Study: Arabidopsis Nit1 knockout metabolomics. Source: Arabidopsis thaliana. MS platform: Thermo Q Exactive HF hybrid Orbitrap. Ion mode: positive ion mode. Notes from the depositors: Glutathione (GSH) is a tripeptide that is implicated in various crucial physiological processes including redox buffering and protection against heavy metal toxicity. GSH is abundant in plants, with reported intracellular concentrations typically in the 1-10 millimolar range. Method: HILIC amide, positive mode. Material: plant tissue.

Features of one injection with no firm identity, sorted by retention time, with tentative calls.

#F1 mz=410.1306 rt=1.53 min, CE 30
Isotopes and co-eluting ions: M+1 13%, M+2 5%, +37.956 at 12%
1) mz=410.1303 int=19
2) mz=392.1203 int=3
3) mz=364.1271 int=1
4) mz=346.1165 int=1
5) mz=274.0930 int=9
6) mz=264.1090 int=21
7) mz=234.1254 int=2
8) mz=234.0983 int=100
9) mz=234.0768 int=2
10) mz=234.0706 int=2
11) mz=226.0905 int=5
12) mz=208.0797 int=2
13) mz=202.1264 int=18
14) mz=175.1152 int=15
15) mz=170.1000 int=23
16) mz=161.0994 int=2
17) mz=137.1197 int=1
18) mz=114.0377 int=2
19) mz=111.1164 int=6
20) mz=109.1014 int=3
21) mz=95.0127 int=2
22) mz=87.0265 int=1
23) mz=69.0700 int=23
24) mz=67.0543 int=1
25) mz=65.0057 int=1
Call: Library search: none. Formula candidates: C16H28NO7S2+ (score 0.35, explains 89%). Mass differences fit C6H8O6 to 234.0983. Small ions: 69.0700 C5H9+.

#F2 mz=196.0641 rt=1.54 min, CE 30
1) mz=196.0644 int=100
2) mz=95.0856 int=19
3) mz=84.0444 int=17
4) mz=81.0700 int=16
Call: Likely formula C6H13NO4S ([M+H]+, ion C6H14NO4S+). This scan alone may not settle the call. The spectrum may be mixed.
Chance of each structure for C6H13NO4S [M+H]+: MES, O=S(=O)(O)CCN1CCOCC1 (10%) | not listed (90%)

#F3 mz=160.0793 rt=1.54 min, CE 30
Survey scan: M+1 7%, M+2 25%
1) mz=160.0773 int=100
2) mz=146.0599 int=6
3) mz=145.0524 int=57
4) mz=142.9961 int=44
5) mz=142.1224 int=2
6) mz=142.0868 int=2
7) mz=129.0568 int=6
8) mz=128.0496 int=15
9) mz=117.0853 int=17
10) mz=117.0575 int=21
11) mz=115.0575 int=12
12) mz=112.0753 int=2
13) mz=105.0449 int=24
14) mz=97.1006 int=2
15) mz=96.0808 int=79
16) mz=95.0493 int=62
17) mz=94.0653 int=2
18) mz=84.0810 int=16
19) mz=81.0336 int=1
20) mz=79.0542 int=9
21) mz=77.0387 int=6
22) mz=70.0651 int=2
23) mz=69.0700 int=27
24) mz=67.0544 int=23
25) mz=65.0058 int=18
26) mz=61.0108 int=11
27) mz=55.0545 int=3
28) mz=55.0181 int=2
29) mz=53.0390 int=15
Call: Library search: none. Formula: undetermined. Mass differences fit CH3NO to 115.0575. Small ions: 96.0808 C6H10N+, 69.0700 C5H9+, 67.0544 C5H7+.

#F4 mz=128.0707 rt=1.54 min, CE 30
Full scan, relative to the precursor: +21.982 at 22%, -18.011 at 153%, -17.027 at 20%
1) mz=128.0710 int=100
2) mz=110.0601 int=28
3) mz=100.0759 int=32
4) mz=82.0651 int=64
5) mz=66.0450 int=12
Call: Likely formula C6H9NO2 ([M+H]+, ion C6H10NO2+).

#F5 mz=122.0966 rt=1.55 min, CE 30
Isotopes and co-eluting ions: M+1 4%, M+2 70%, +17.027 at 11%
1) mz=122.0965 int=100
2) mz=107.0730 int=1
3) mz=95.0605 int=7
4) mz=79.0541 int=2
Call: Composition C8H12N+; not identified further. This scan alone may not settle the call.

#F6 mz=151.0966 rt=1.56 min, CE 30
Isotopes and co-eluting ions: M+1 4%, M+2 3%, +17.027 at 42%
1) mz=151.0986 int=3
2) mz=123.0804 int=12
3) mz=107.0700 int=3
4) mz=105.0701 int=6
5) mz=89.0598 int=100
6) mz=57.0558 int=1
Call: Tentatively Triethylene glycol, OCCOCCOCCO or a related isomer (C6H14O4, [M+H]+).
Chance of each structure for C6H14O4 [M+H]+: Triethylene glycol, OCCOCCOCCO (48%) | not listed (52%)

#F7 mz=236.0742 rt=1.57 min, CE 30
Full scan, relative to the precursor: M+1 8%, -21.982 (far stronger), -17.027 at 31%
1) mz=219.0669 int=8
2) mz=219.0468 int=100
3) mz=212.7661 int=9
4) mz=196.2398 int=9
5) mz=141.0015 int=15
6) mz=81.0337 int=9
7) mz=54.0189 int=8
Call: Composition C12H14NO2S+; not identified further. This scan alone may not settle the call.

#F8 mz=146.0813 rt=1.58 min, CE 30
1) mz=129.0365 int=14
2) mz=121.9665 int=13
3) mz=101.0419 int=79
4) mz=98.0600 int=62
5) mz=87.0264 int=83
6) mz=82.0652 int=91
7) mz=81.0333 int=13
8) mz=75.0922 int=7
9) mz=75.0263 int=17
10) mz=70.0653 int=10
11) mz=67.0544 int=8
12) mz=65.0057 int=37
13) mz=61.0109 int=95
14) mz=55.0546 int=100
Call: Assigned ions: 98.0600 C5H8NO+, 82.0652 C5H8N+, 55.0546 C4H7+. Tentatively N-Isobutyrylglycine, CC(C)C(=O)NCC(=O)O or a related isomer (C6H11NO3, [M+H]+). The spectrum may be mixed.

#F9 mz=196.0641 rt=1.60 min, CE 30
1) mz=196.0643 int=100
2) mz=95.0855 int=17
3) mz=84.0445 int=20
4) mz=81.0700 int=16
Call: [M+H]+ of C6H13NO4S, probably MES, O=S(=O)(O)CCN1CCOCC1. This scan alone may not settle the call. The spectrum may be mixed.
Chance of each structure for C6H13NO4S [M+H]+: MES, O=S(=O)(O)CCN1CCOCC1 (88%) | not listed (12%)

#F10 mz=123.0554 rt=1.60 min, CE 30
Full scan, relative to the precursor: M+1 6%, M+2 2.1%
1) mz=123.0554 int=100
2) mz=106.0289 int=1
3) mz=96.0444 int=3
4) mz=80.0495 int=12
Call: Likely Nicotinamide, NC(=O)c1cccnc1 or a close isomer (C6H6N2O, [M+H]+). Class: Pyridines and derivatives.
Chance of each structure for C6H6N2O [M+H]+: Nicotinamide, NC(=O)c1cccnc1 (44%) | not listed (56%)

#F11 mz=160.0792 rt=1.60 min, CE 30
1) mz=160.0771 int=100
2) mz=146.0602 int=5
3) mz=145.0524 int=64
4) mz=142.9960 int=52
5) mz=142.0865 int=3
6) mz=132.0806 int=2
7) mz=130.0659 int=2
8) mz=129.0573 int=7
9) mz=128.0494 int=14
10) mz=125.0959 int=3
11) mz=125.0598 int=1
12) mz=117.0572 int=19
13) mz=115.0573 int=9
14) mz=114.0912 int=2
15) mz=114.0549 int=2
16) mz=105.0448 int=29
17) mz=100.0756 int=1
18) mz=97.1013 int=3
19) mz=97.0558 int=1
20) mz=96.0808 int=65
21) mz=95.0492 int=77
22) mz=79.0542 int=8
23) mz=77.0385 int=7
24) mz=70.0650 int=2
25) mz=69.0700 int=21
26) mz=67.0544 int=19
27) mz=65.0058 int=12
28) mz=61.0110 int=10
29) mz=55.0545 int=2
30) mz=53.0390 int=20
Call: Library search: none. Formula: undetermined. Small ions: 96.0808 C6H10N+, 69.0700 C5H9+, 53.0390 C4H5+. The spectrum may be mixed.

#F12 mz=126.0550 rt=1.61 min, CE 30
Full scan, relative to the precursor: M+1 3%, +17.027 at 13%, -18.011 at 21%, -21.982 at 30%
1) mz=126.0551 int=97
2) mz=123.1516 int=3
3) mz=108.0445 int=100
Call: Composition C6H8NO2+; not identified further. This scan alone may not settle the call.

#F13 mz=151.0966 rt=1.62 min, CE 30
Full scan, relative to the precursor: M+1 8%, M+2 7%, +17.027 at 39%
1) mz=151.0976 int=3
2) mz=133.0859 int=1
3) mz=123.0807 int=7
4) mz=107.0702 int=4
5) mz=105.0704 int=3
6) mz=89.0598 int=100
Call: [M+H]+ of C6H14O4, probably Triethylene glycol, OCCOCCOCCO.
Chance of each structure for C6H14O4 [M+H]+: Triethylene glycol, OCCOCCOCCO (73%) | not listed (27%)

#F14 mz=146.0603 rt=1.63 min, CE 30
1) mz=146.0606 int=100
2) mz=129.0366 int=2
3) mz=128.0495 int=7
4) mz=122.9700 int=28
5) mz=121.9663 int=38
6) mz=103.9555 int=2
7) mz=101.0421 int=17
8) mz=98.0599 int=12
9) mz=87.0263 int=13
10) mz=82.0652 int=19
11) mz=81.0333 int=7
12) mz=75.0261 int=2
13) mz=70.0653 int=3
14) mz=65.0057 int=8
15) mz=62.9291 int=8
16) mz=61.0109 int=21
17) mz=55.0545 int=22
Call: Composition C9H8NO+; not identified further. This scan alone may not settle the call. The spectrum may be mixed.

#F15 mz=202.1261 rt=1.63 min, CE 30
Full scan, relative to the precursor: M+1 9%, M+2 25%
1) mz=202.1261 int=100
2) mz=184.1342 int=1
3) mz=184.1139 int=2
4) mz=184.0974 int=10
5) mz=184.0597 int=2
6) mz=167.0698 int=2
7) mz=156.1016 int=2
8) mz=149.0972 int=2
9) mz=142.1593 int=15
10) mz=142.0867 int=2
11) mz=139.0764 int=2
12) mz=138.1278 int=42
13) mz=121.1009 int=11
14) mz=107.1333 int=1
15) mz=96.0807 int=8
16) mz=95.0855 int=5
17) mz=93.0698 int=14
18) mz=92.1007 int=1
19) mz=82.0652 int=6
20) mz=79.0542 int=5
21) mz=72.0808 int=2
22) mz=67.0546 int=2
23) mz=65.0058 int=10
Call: Main product ions: 142.1593 C9H20N+, 138.1278 C9H16N+, 93.0698 C7H9+. [M+H]+ of C10H19NOS; best candidate, uncertain: 9-methanesulfinylnonanenitrile, C[S+]([O-])CCCCCCCCC#N. Class: Sulfoxides.
Chance of each structure for C10H19NOS [M+H]+: 9-methanesulfinylnonanenitrile, C[S+]([O-])CCCCCCCCC#N (57%) | not listed (43%)

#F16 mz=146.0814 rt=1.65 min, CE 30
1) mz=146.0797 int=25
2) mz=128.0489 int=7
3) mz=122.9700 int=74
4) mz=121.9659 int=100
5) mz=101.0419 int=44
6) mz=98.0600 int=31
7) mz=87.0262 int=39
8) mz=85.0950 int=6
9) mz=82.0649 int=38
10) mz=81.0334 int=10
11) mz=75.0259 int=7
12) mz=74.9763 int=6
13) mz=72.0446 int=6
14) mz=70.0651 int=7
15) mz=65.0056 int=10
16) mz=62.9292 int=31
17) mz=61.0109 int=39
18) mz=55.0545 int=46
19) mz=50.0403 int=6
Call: Best ion formula, uncertain: C6H12NO3+. Much of the strong signal is not assigned to this ion. The spectrum may be mixed.
